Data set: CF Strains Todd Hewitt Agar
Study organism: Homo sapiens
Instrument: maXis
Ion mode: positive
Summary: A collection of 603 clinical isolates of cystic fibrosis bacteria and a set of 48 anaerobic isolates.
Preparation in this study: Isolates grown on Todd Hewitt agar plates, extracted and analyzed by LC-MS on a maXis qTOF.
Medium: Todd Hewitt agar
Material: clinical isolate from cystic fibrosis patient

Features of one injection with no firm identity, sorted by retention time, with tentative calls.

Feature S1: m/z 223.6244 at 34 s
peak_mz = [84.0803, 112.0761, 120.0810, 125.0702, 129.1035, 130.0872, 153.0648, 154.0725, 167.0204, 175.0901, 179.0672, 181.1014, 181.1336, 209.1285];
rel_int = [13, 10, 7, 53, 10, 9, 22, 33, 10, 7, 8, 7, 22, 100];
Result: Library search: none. No formula scored well.

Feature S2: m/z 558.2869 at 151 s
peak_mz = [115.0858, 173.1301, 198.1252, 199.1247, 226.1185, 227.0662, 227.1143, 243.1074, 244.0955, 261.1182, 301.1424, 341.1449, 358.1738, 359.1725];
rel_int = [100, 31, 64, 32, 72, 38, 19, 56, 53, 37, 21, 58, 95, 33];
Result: C23H40N7O9+; most likely C23H39N7O9 as [M+H]+. No structure assigned. This scan alone may not settle the call. Estimated probability 0.71.
Peak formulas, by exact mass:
  115.0858 C5H11N2O+
  226.1185 C10H16N3O3+
  244.0955 C14H14NO3+
  261.1182 C9H17N4O5+
  341.1449 C14H21N4O6+
  358.1738 C14H24N5O6+
Ranked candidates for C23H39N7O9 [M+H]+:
  CC(C)CC(NC(=O)C(N)CO)C(=O)N1CCCC1C(=O)NC(CCC(N)=O)C(=O)NC(CC(N)=O)C(=O)O: 0.10
  CCC(C)C(NC(=O)C(N)CO)C(=O)N1CCCC1C(=O)NC(CCC(N)=O)C(=O)NC(CC(N)=O)C(=O)O (in silico): 0.05
  none of these: 0.85

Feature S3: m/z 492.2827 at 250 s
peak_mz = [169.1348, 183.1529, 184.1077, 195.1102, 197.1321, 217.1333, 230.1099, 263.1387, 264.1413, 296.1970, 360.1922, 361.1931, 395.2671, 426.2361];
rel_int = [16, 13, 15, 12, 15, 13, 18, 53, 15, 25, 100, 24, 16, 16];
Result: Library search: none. No formula scored well.

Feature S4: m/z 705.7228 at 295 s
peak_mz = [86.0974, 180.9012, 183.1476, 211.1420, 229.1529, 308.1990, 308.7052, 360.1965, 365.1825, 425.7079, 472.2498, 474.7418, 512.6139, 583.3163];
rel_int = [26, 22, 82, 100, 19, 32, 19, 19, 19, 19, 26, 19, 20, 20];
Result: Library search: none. Tentative formulas, best first: C46H93N2O2+, score 0.28. Fragments with one fitting formula: 86.0974 C5H12N+. Commonly read as 86.0974 (leucine or isoleucine immonium), though other structures fit.

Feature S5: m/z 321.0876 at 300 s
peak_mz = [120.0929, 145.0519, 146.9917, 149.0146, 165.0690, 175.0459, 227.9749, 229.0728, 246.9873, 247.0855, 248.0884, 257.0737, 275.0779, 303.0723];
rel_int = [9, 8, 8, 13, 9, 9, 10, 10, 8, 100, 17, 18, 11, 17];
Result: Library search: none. No formula scored well. Neutral losses: C2H2O3 to 247.0855.

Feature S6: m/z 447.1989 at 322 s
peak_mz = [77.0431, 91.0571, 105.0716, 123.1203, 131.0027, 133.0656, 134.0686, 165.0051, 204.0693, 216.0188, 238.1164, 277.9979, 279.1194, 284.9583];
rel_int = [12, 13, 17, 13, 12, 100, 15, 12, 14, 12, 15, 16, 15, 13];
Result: Best ion formula, uncertain: C24H31O8+. This scan alone may not settle the call. Some main peaks are unassigned, so the spectrum may be mixed.

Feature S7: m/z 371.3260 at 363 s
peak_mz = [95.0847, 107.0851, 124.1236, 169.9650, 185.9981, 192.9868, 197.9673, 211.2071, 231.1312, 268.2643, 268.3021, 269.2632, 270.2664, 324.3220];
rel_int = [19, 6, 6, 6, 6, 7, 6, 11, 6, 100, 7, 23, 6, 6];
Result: Best ion formula, uncertain: C21H43N2O3+. Estimated probability 0.83.
Peak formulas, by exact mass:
  95.0847 C7H11+
  107.0851 C8H11+
  268.2643 C17H34NO+ (C4H9NO2 lost)

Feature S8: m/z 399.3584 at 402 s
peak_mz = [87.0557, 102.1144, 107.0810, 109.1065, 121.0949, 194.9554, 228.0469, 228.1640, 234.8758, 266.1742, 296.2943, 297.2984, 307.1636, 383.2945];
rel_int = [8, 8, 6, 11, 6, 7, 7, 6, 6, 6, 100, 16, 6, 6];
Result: C23H47N2O3+; most likely C23H46N2O3 as [M+H]+. No structure assigned. Estimated probability 0.89.
Peak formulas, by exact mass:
  87.0557 C3H7N2O+
  107.0810 C3H11N2O2+
  296.2943 C19H38NO+ (C4H9NO2 lost)
Ranked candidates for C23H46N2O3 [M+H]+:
  pendecamaine, CCCCCCCCCCCCCCCC(=O)NCCC[N+](C)(C)CC(=O)[O-]: 0.49
  none of these: 0.51

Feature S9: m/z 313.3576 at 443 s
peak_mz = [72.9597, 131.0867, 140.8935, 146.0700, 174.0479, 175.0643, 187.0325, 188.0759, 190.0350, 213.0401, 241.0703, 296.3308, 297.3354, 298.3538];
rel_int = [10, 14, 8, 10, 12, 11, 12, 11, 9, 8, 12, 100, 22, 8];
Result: Best ion formula, uncertain: C20H45N2+.

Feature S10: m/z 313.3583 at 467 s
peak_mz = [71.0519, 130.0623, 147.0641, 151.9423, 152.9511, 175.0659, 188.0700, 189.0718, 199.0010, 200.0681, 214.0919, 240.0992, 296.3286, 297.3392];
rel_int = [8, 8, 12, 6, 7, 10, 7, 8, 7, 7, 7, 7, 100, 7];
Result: Best ion formula, uncertain: C20H45N2+. Estimated probability 0.81.
Peak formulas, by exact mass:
  296.3286 C20H42N+ (NH3 lost)

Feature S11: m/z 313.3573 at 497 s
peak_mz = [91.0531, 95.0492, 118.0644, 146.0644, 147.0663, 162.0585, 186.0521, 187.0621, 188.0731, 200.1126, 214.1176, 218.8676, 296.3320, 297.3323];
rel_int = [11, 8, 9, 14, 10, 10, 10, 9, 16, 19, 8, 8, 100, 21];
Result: Best ion formula, uncertain: C20H45N2+. Estimated probability 0.84.
Peak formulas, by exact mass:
  296.3320 C20H42N+ (NH3 lost)

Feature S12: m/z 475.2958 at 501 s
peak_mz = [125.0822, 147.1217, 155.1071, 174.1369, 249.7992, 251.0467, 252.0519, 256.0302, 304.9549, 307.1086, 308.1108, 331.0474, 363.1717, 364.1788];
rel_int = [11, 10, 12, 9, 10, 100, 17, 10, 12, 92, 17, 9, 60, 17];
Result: Best ion formula, uncertain: C28H44O4P+. Estimated probability 0.54.
Peak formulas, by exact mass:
  307.1086 C16H20O4P+ (C12H24 lost)
  363.1717 C20H28O4P+ (C8H16 lost)
Ranked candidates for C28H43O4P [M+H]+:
  CC(C)(C)CC(C)(C)c1ccc(OP(=O)(O)Oc2ccc(C(C)(C)CC(C)(C)C)cc2)cc1: 0.19
  bis(4-octylphenyl) hydrogen phosphate, CCCCCCCCc1ccc(OP(=O)(O)Oc2ccc(CCCCCCCC)cc2)cc1: 0.05
  bis(4-tert-butylphenyl) 2-ethylhexyl phosphate, CCCCC(CC)COP(=O)(Oc1ccc(C(C)(C)C)cc1)Oc1ccc(C(C)(C)C)cc1: 0.05
  bis(2,4-ditert-butylphenyl) hydrogen phosphate, CC(C)(C)c1ccc(OP(=O)(O)Oc2ccc(C(C)(C)C)cc2C(C)(C)C)c(C(C)(C)C)c1: 0.04
  none of these: 0.67

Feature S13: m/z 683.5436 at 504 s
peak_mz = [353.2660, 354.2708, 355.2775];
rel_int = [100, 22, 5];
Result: The ion is C38H76NaO8+. This scan alone may not settle the call. Estimated probability 0.91.

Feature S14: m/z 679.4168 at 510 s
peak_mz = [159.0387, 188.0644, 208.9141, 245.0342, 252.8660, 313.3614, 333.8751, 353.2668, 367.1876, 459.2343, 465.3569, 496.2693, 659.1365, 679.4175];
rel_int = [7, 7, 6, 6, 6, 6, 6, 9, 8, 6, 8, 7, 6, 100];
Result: Best ion formula, uncertain: C39H60NaO8+. This ion alone may not settle the call.

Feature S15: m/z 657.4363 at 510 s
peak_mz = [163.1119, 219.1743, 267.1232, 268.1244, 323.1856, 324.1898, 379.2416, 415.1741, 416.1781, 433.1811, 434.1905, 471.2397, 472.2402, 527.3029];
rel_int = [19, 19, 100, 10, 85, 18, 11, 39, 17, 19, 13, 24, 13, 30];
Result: Tentatively CC(C)(C)c1cc(CCC(=O)OCC(CO)(CO)COC(=O)CCc2cc(C(C)(C)C)c(O)c(C(C)(C)C)c2)cc(C(C)(C)C)c1O (C39H60O8, [M+H]+). Likely class: Benzene and substituted derivatives. Estimated probability 0.62.
Peak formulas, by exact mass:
  163.1119 C11H15O+
  219.1743 C15H23O+
  267.1232 C14H19O5+
  323.1856 C18H27O5+
  415.1741 C23H27O7+
  433.1811 C23H29O8+
  471.2397 C27H35O7+ (C12H26O lost)
  527.3029 C31H43O7+ (C8H18O lost)
Ranked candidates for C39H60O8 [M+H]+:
  CC(C)(C)c1cc(CCC(=O)OCC(CO)(CO)COC(=O)CCc2cc(C(C)(C)C)c(O)c(C(C)(C)C)c2)cc(C(C)(C)C)c1O: 0.62
  CC(C)(C)c1cc(CCC(=O)OCC(C)(COC(=O)CCc2cc(C(C)(C)C)c(O)c(C(C)(C)C)c2)C(O)O)cc(C(C)(C)C)c1O: 0.07
  none of these: 0.31

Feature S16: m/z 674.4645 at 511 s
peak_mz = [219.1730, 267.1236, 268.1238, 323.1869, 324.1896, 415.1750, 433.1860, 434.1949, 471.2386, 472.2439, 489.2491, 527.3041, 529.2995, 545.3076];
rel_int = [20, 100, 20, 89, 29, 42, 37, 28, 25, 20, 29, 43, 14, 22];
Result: Best ion formula, uncertain: C39H64NO8+. Estimated probability 0.78.
Peak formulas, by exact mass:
  219.1730 C15H23O+
  267.1236 C14H19O5+
  433.1860 C23H29O8+
  489.2491 C27H37O8+ (C12H27N lost)
  545.3076 C31H45O8+ (C8H19N lost)

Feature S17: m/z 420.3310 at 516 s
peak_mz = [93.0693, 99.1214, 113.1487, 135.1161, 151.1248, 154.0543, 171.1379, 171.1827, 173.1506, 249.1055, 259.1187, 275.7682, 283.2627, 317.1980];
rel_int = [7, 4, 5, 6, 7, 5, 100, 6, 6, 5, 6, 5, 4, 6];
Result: Tentatively Triethylene glycol bis(2-ethylhexanoate), CCCCC(CC)C(=O)OCCOCCOCCOC(=O)C(CC)CCCC or a related isomer (C22H42O6, [M+NH4]+). Estimated probability 0.53.
Peak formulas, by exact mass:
  93.0693 C7H9+
  135.1161 C10H15+
  171.1379 C10H19O2+
  283.2627 C18H35O2+ (C4H11NO4 lost)
Ranked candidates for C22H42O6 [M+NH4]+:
  Triethylene glycol bis(2-ethylhexanoate), CCCCC(CC)C(=O)OCCOCCOCCOC(=O)C(CC)CCCC: 0.18
  none of these: 0.82

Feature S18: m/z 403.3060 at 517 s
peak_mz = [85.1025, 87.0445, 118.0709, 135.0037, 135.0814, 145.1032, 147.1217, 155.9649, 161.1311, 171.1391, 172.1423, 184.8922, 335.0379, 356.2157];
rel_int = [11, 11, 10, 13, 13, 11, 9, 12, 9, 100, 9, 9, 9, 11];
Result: Best ion formula, uncertain: C22H43O6+.

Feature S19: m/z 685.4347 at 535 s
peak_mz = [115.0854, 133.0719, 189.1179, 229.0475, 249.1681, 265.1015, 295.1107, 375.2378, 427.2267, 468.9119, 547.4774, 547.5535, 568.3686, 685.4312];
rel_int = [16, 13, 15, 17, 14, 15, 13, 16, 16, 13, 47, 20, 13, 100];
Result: The ion is C42H63NaO4P+. This ion alone may not settle the call.

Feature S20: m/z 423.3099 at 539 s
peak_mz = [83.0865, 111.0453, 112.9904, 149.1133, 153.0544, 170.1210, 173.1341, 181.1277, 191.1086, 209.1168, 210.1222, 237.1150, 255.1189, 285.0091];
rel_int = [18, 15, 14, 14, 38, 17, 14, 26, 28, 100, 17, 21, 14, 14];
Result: Best ion formula, uncertain: C25H43O5+.

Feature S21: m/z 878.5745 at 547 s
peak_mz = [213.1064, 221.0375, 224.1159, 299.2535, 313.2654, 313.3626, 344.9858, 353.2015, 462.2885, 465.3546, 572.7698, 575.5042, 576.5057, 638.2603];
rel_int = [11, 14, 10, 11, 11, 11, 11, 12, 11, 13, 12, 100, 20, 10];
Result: A weak lead: PI 36:3, C45H81O13P, [M+NH4]+. Estimated probability 0.65.
Peak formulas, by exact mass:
  465.3546 C28H49O5+
  575.5042 C37H67O4+

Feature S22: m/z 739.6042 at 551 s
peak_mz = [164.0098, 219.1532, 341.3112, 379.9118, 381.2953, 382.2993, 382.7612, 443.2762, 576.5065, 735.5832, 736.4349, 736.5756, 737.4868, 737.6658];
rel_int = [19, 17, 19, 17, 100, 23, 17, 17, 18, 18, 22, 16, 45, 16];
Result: The ion is C42H84NaO8+. This scan alone may not settle the call. Some main peaks are unassigned, so the spectrum may be mixed.

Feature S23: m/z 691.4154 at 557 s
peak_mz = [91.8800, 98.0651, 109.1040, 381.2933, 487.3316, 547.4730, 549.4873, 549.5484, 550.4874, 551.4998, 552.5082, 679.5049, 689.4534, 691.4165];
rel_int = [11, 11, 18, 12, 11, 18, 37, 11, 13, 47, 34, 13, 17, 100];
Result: Best ion formula, uncertain: C40H60NaO8+. This ion alone may not settle the call. Some main peaks are unassigned, so the spectrum may be mixed.

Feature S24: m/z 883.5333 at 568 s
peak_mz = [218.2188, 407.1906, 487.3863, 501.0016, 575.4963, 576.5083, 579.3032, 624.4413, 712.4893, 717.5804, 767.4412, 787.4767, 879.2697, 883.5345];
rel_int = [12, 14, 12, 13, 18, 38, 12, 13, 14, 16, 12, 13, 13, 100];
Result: Best ion formula, uncertain: C45H81NaO13P+. This ion alone may not settle the call. Estimated probability 0.74.
Peak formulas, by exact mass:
  767.4412 C39H69NaO11P+ (C6H12O2 lost)
  883.5345 C45H81NaO13P+ precursor

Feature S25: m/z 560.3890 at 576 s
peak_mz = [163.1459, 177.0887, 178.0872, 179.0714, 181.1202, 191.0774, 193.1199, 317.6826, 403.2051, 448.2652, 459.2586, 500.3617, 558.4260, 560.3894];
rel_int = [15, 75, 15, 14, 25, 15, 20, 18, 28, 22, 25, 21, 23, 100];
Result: Best ion formula, uncertain: C31H55NNaO6+. This scan alone may not settle the call. Estimated probability 0.57.
Peak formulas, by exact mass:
  177.0887 C9H14NaO2+
  178.0872 C10H12NO2+
  193.1199 C10H18NaO2+
  403.2051 C21H32NaO6+ (C10H23N lost)
  448.2652 C23H39NNaO6+ (C8H16 lost)
  560.3894 C31H55NNaO6+ precursor

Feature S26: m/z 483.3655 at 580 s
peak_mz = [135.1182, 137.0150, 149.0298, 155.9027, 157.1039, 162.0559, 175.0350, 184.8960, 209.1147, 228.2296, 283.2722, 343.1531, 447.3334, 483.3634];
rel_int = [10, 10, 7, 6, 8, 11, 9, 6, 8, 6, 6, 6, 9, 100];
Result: Best ion formula, uncertain: C26H52NaO6+. This ion alone may not settle the call.

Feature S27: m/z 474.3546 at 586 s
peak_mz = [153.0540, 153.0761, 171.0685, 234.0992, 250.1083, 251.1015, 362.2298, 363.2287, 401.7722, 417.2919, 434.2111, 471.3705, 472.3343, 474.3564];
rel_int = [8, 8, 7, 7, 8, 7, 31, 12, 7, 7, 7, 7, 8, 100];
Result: Best ion formula, uncertain: C29H48NO4+. This scan alone may not settle the call.

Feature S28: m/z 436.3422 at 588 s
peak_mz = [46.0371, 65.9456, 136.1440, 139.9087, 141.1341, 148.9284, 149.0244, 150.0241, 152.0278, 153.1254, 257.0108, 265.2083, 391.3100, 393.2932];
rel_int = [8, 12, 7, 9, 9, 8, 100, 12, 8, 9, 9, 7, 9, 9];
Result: Best ion formula, uncertain: C26H46NO4+.

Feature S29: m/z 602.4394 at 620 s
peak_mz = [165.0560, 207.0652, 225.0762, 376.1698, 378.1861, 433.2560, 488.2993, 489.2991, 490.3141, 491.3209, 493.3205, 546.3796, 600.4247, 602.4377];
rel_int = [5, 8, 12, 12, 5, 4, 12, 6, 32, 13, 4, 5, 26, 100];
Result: Best ion formula, uncertain: C34H61NNaO6+. This scan alone may not settle the call. Estimated probability 0.76.
Peak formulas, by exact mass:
  207.0652 C11H11O4+
  225.0762 C11H13O5+
  376.1698 C18H27NNaO6+
  378.1861 C18H29NNaO6+
  433.2560 C23H38NaO6+ (C11H23N lost)
  488.2993 C26H43NNaO6+ (C8H18 lost)
  490.3141 C26H45NNaO6+ (C8H16 lost)
  602.4377 C34H61NNaO6+ precursor
